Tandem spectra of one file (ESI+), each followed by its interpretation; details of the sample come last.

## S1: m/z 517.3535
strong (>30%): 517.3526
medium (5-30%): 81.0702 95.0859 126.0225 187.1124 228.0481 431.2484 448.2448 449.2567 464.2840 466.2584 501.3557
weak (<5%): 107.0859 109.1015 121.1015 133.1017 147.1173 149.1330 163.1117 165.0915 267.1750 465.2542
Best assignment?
Ion formula probably C31H49O6+. Eluted at 285 s.
Fragment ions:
81.0702 = C6H9+
95.0859 = C7H11+
107.0859 = C8H11+
109.1015 = C8H13+
121.1015 = C9H13+
133.1017 = C10H13+
147.1173 = C11H15+
149.1330 = C11H17+
163.1117 = C11H15O+
165.0915 = C10H13O2+
187.1124 = C13H15O+
267.1750 = C19H23O+
517.3526 = C31H49O6+ precursor

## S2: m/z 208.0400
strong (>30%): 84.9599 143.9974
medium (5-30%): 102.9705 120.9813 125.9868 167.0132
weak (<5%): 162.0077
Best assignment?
Reads as calcium adduct ion (CaC7H10N3O2+). Eluted at 287 s.

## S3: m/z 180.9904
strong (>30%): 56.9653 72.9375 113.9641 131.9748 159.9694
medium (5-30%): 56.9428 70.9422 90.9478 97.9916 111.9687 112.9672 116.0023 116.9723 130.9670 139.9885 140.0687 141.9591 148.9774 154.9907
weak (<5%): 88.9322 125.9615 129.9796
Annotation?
Likely inorganic or metal-containing ion. Eluted at 284 s.

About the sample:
Organism: Mus musculus
Mass spectrometer: Q Exactive
Preparation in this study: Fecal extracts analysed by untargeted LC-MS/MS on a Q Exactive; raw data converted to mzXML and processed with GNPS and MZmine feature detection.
Sample metadata: material: feces
Data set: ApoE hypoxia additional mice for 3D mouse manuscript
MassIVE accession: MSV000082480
